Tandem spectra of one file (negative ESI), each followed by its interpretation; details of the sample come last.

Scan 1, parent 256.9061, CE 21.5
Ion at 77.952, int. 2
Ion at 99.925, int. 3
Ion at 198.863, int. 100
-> Likely inorganic or metal-containing ion. This scan alone may not settle the call. RT 3.0 min.

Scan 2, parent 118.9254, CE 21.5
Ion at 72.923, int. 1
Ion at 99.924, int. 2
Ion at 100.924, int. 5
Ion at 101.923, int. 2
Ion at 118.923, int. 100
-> Likely inorganic or metal-containing ion. RT 3.0 min.

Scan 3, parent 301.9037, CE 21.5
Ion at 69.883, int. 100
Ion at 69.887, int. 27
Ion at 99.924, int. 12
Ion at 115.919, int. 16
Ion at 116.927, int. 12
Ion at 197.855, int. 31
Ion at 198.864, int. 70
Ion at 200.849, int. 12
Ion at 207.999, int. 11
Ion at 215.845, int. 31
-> Likely inorganic or metal-containing ion. RT 3.0 min.

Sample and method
Species: Solanum lycopersicum
Instrument: Thermo Q Exactive Plus Orbitrap
Strain: Moneymaker
Method: C30 reversed phase, negative mode
Extract: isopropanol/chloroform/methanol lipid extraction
Material: roots
Treatment: hypoxia (48 h waterlogging)
Data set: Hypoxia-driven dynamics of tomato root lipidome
